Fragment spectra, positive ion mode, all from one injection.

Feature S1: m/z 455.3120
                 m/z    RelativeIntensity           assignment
              69.070                    9              C5H9+
              81.070                   14              C6H9+
              85.028                   26            C4H5O2+
              93.070                   12              C7H9+
              95.086                   18             C7H11+
             107.085                   12             C8H11+
             109.101                   14             C8H13+
             119.086                   11             C9H11+
             121.101                   13             C9H13+
             133.101                    8            C10H13+
             135.117                   14            C10H15+
             140.068                   15
             149.096                    8           C10H13O+
             159.117                    8            C12H15+
             165.091                   13          C10H13O2+
             173.132                    8            C13H17+
             263.081                   29
             281.092                   16
             309.086                   25
             413.267                   21        C24H38NaO4+
             414.270                   10
             455.313                  100          precursor
Call: Best ion formula, uncertain: C27H44NaO4+. Class: Steroids and steroid derivatives. Another ion of the same compound would help confirm this. Eluted at 4.4 min.

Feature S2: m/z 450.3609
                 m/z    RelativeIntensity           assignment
              59.050                   12             C3H7O+
              81.070                   13              C6H9+
              95.086                   11             C7H11+
             107.086                   10             C8H11+
             109.101                   14             C8H13+
             119.085                    8             C9H11+
             121.101                    9             C9H13+
             133.101                    9            C10H13+
             135.117                    9            C10H15+
             145.101                   11            C11H13+
             147.117                   13            C11H15+
             159.117                   16            C12H15+
             161.133                   10            C12H17+
             201.163                    7            C15H21+
             213.163                   12            C16H21+
             215.179                    8            C16H23+
             227.179                    9            C17H23+
             241.195                    8            C18H25+
             397.310                  100          C27H41O2+
             398.314                   31
             415.321                   42          C27H43O3+
             416.325                   13
Call: C27H48NO4+; most likely C27H44O4 as [M+NH4]+. No structure assigned. Class: Steroids and steroid derivatives. Eluted at 4.5 min.
Chance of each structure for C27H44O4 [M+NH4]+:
3beta,7alpha-Dihydroxy-5-cholestenoate, CC(CCCC(C)C1CCC2C3C(O)C=C4CC(O)CCC4(C)C3CCC12C)C(=O)O (17%)
CC(CCCC(C)C1CCC2C3=CCC4CC(O)CCC4(C)C3CC(O)C21C)C(=O)O (in silico) (3%)
other (80%)

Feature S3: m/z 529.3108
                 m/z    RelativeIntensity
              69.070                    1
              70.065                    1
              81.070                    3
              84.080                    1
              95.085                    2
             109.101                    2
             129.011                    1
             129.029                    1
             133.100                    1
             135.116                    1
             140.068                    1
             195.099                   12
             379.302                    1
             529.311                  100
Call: Low-mass fragments fit 135.116 C10H15+, 133.100 C10H13+, 109.101 C8H13+, 95.085 C7H11+, 84.080 C5H10N+, 81.070 C6H9+, 70.065 C4H8N+, 69.070 C5H9+. Eluted at 4.6 min.

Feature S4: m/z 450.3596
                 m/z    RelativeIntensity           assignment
              81.070                   23              C6H9+
              93.070                   17              C7H9+
              95.086                   32             C7H11+
              97.101                   16             C7H13+
             105.070                   19              C8H9+
             107.086                   26             C8H11+
             109.102                   27             C8H13+
             119.086                   15             C9H11+
             121.101                   22             C9H13+
             133.101                   20            C10H13+
             145.101                   29            C11H13+
             147.117                   21            C11H15+
             159.117                   31            C12H15+
             161.133                   18            C12H17+
             213.164                   17            C16H21+
             241.195                   14            C18H25+
             289.215                   16          C19H29O2+
             395.294                   19
             397.310                  100          C27H41O2+
             398.315                   27
             413.303                   22
             415.321                   82          C27H43O3+
Call: C27H48NO4+; most likely C27H44O4 as [M+NH4]+. No structure assigned. Class: Steroids and steroid derivatives. Eluted at 4.6 min.
Chance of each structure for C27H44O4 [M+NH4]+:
3beta,7alpha-Dihydroxy-5-cholestenoate, CC(CCCC(C)C1CCC2C3C(O)C=C4CC(O)CCC4(C)C3CCC12C)C(=O)O (17%)
CC(CCCC(C)C1CCC2C3=CCC4CC(O)CCC4(C)C3CC(O)C21C)C(=O)O (in silico) (3%)
other (80%)

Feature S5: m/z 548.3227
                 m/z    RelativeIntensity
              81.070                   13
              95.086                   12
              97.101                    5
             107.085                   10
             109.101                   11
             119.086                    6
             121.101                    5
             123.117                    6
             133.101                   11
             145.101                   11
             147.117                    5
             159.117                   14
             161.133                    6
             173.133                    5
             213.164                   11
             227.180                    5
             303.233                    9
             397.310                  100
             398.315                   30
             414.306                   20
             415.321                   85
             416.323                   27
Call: Composition C27H50NO8S+; not identified further. Eluted at 4.7 min.

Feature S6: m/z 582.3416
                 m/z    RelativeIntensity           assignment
             146.060                  100            C9H8NO+
             147.063                    8
             174.055                   53          C10H8NO2+
             175.058                    5
             192.065                   85         C10H10NO3+
             193.069                    8
             355.263                    3
Call: Best ion formula, uncertain: C34H48NO7+. Eluted at 4.8 min.

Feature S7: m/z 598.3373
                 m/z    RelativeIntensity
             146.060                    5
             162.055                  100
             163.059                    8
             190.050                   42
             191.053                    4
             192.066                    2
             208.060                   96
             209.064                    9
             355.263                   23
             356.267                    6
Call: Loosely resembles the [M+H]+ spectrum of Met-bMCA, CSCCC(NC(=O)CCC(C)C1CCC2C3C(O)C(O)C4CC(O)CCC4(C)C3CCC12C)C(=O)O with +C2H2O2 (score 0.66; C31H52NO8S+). Eluted at 4.8 min.

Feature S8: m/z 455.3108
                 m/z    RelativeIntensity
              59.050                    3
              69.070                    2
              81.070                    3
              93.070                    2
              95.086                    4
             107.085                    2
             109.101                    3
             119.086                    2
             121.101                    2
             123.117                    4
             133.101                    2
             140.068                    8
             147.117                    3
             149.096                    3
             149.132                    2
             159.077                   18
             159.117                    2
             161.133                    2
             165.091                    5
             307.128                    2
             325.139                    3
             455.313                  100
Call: Low-mass fragments fit 161.133 C12H17+, 159.117 C12H15+, 159.077 C6H11N2O3+, 149.132 C11H17+, 149.096 C10H13O+, 147.117 C11H15+, 133.101 C10H13+, 123.117 C9H15+, 121.101 C9H13+, 119.086 C9H11+, 109.101 C8H13+, 107.085 C8H11+, 95.086 C7H11+, 93.070 C7H9+, 81.070 C6H9+, 69.070 C5H9+, 59.050 C3H7O+. Eluted at 4.9 min.

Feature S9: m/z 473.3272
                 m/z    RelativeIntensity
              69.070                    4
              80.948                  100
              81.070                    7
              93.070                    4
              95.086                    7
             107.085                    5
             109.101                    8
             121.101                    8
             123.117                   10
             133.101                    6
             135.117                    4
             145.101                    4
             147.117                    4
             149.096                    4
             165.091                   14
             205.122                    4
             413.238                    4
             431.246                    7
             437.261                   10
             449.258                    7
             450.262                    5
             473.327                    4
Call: Composition C29H45O5+; not identified further. A better scan would help confirm this. Some main peaks are unassigned, so the spectrum may be mixed. Eluted at 4.9 min.

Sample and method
Organism or sample type: Mus musculus
Instrument: Q Exactive
Preparation in this study: Fecal extracts; Kinetex C18 UHPLC, 9 min gradient water/acetonitrile with 0.1% formic acid; Q Exactive positive mode data-dependent MS/MS, MS1 150-1500 m/z.
Study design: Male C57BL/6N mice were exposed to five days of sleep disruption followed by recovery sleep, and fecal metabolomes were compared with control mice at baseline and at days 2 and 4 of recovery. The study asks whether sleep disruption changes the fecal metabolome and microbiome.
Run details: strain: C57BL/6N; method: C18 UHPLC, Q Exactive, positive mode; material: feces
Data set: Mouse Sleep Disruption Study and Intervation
